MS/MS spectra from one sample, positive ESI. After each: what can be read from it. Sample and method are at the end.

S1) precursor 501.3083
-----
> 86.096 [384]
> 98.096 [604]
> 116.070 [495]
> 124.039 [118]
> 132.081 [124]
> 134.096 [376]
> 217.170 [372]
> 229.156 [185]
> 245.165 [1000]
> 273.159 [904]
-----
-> Small ions: 134.096 C9H12N+, 132.081 C9H10N+, 124.039 C6H6NO2+, 116.070 C5H10NO2+, 98.096 C6H12N+, 86.096 C5H12N+. Often a marker: 86.096 (leucine or isoleucine immonium); isomers are possible. RT 4.0 min.

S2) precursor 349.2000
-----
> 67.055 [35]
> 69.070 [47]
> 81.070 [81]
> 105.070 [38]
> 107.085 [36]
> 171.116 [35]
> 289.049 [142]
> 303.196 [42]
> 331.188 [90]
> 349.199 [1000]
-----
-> Ion formula probably C20H29O5+. Estimated probability 0.88. RT 4.0 min.
Annotated peaks: m/z 349.199 C20H29O5+ (precursor); m/z 303.196 C19H27O3+ loss of CH2O2; m/z 171.116 C13H15+; m/z 107.085 C8H11+; m/z 105.070 C8H9+; m/z 81.070 C6H9+; m/z 69.070 C5H9+; m/z 67.055 C5H7+

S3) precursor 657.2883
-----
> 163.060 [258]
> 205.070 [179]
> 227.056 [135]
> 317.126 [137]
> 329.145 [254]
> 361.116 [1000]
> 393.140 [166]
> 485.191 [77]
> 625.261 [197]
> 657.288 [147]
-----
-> C34H42N4NaO8+; most likely C34H42N4O8 as [M+Na]+. No structure assigned. Estimated probability 0.86. RT 4.0 min.
Annotated peaks: m/z 657.288 C34H42N4NaO8+ (precursor); m/z 625.261 C33H38N4NaO7+ loss of CH4O; m/z 393.140 C17H21N4O7+; m/z 361.116 C19H18N2NaO4+; m/z 329.145 C13H21N4O6+; m/z 317.126 C18H18N2NaO2+; m/z 163.060 C6H11O5+

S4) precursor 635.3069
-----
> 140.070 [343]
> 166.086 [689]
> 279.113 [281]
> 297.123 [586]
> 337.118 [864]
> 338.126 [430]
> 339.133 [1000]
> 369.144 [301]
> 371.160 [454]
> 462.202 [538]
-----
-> C34H43N4O8+; most likely C34H42N4O8 as [M+H]+. No structure assigned. Estimated probability 0.89. RT 4.0 min.
Ranked candidates for C34H42N4O8 [M+H]+: CCC1=C(C)C(Cc2[nH]c(C3c4[nH]c(CC5NC(=O)C(C)=C5CCO)c(C)c4C(=O)C3C(=O)OC)c(CCC(=O)O)c2C)NC1=O (in silico) (0.12); none of these (0.88)
Annotated peaks: m/z 462.202 C26H28N3O5+; m/z 371.160 C20H23N2O5+; m/z 369.144 C20H21N2O5+; m/z 339.133 C19H19N2O4+; m/z 338.126 C19H18N2O4+•; m/z 337.118 C19H17N2O4+; m/z 297.123 C17H17N2O3+; m/z 279.113 C17H15N2O2+; m/z 166.086 C9H12NO2+

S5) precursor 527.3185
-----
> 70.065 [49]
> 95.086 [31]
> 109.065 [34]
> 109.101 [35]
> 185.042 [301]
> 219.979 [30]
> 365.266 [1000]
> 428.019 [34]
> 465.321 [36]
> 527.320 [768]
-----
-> C26H48NaO9+; most likely C26H48O9 as [M+Na]+. No structure assigned. Estimated probability 0.90. RT 4.0 min.
Annotated peaks: m/z 527.320 C26H48NaO9+ (precursor); m/z 365.266 C20H38NaO4+; m/z 185.042 C6H10NaO5+

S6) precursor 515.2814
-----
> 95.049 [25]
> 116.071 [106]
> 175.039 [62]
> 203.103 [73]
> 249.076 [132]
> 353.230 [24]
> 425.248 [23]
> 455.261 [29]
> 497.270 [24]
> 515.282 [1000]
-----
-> Precursor loses C2H4O2 to 455.261, C6H10O5 to 353.230. Small ions: 116.071 C5H10NO2+, 95.049 C6H7O+. RT 4.0 min.

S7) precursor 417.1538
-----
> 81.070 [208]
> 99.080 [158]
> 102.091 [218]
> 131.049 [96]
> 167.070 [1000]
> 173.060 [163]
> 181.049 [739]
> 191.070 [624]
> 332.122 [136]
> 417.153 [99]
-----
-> Ion formula probably C22H25O8+. Estimated probability 0.62. RT 4.1 min.
Annotated peaks: m/z 417.153 C22H25O8+ (precursor); m/z 191.070 C11H11O3+; m/z 181.049 C9H9O4+; m/z 173.060 C11H9O2+; m/z 167.070 C9H11O3+; m/z 131.049 C9H7O+; m/z 99.080 C6H11O+; m/z 81.070 C6H9+

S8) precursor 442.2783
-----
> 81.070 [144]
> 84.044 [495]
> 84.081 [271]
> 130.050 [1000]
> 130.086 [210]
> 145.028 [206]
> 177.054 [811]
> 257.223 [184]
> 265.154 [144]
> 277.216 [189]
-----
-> Ion formula probably C23H40NO7+. Estimated probability 0.56. RT 4.1 min.
Annotated peaks: m/z 277.216 C18H29O2+; m/z 177.054 C10H9O3+; m/z 145.028 C9H5O2+; m/z 130.086 C6H12NO2+; m/z 130.050 C5H8NO3+; m/z 84.081 C5H10N+; m/z 84.044 C4H6NO+; m/z 81.070 C6H9+

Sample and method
Organism or sample type: Homo sapiens
Instrument: Q Exactive
Preparation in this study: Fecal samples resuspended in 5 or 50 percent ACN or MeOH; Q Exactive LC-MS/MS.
Run details: extract: 5% methanol; material: feces
Title: Fecal characterization test dataset
Keywords: feces
Accession: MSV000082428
